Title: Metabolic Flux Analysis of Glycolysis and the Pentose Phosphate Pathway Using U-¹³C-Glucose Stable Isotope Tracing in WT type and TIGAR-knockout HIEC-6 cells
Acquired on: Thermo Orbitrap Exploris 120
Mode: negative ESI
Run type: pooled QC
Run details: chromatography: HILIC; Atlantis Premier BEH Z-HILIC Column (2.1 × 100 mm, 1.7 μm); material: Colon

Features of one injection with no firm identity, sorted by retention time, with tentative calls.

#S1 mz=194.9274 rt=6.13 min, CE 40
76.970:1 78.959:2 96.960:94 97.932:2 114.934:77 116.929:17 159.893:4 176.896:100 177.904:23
Likely inorganic or metal-containing ion. Estimated probability 0.80. The spectrum may be mixed.

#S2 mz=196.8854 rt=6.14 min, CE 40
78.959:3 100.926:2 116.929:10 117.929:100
Likely inorganic or metal-containing ion. Estimated probability 0.80.

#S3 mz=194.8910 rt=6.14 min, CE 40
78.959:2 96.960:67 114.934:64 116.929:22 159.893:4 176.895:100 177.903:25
Likely inorganic or metal-containing ion. Estimated probability 0.65. The spectrum may be mixed.

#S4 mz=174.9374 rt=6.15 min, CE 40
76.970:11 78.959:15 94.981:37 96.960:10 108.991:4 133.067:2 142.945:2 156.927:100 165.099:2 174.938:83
Likely inorganic or metal-containing ion. Estimated probability 0.80.

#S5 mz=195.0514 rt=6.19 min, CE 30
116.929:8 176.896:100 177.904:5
Ion formula probably C6H11O7-. The spectrum may be mixed.

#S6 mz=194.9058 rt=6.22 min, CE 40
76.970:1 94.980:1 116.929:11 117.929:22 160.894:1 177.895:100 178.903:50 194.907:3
Likely inorganic or metal-containing ion. Estimated probability 0.80.

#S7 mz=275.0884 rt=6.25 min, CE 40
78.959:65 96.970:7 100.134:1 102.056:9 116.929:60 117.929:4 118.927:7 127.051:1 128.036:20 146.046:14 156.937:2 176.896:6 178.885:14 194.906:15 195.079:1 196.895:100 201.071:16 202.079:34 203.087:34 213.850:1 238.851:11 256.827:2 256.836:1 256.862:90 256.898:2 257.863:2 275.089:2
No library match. No confident formula. The spectrum may be mixed.

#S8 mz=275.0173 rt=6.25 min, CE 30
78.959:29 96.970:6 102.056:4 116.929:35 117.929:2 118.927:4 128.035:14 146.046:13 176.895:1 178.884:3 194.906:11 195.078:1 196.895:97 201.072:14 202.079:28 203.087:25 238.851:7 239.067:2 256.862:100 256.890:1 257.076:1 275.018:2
C6H12O10P-; most likely C6H13O10P as [M-H]-. No structure assigned. Some main peaks are unassigned, so the spectrum may be mixed. The spectrum may be mixed.

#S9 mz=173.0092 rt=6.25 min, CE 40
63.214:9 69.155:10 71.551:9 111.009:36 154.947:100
C6H5O6-; most likely C6H6O6 as [M-H]-. No structure assigned. Some main peaks are unassigned, so the spectrum may be mixed.

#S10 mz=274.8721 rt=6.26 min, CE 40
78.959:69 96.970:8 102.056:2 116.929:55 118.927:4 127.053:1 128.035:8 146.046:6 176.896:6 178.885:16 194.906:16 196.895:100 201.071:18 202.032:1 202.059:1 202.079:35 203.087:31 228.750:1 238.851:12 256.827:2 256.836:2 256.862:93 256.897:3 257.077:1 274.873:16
Likely inorganic or metal-containing ion. Estimated probability 0.80.

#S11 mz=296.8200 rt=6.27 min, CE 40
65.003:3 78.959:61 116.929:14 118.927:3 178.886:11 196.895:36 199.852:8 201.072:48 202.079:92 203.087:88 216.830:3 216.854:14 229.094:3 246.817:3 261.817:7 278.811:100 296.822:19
Likely inorganic or metal-containing ion. Estimated probability 0.80.

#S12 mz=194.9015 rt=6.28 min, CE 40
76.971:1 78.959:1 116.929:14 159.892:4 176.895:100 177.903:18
Likely inorganic or metal-containing ion. Estimated probability 0.80.

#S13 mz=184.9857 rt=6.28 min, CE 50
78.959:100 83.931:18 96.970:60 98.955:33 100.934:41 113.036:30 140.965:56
C3H6O7P-; most likely C3H7O7P as [M-H]-. No structure assigned. Some main peaks are unassigned, so the spectrum may be mixed. The spectrum may be mixed.

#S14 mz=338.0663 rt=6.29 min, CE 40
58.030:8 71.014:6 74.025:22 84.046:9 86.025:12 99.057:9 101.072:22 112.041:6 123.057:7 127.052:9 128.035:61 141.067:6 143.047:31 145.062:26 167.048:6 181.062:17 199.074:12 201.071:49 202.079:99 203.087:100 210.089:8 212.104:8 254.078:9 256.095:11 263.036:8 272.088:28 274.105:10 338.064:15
[M-H]- of C10H17N3O8S; a weak lead is NC(CCC(=O)NC(CS(=O)O)C(=O)NCC(=O)O)C(=O)O or something close to it. Estimated probability 0.66.
Peak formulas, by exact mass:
58.030 = C2H4NO-
71.014 = C3H3O2-
74.025 = C2H4NO2-
84.046 = C4H6NO-
86.025 = C3H4NO2-
99.057 = C4H7N2O-
101.072 = C4H9N2O-
112.041 = C5H6NO2-
123.057 = C6H7N2O-
127.052 = C5H7N2O2-
128.035 = C5H6NO3-
141.067 = C6H9N2O2-
143.047 = C5H7N2O3-
145.062 = C5H9N2O3-
181.062 = C8H9N2O3-
199.074 = C8H11N2O4-
210.089 = C9H12N3O3-
212.104 = C9H14N3O3-
254.078 = C10H12N3O5- (H4O3S lost)
256.095 = C10H14N3O5- (H2O3S lost)
272.088 = C10H14N3O6- (H2O2S lost)
274.105 = C10H16N3O6- (O2S lost)
338.064 = C10H16N3O8S- precursor
Possible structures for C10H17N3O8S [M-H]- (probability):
NC(CCC(=O)NC(CS(=O)O)C(=O)NCC(=O)O)C(=O)O 0.66
none of these 0.34

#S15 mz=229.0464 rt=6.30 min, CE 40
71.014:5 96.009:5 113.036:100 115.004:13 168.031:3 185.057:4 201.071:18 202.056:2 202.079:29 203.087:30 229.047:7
C8H9N2O6-; most likely C8H10N2O6 as [M-H]-. No structure assigned. Class: Carboxylic acids and derivatives. Estimated probability 0.85.
Peak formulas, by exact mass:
71.014 = C3H3O2-
96.009 = C4H2NO2-
113.036 = C4H5N2O2-
115.004 = C4H3O4-
185.057 = C7H9N2O4- (CO2 lost)
229.047 = C8H9N2O6- precursor
Possible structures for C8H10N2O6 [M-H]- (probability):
2-(3-amino-2,5-dioxopyrrolidin-1-yl)butanedioic acid, NC1CC(=O)N(C(CC(=O)O)C(=O)O)C1=O 0.27
NC(=O)C=CC(=O)NC(CC(=O)O)C(=O)O (in silico) 0.05
none of these 0.68
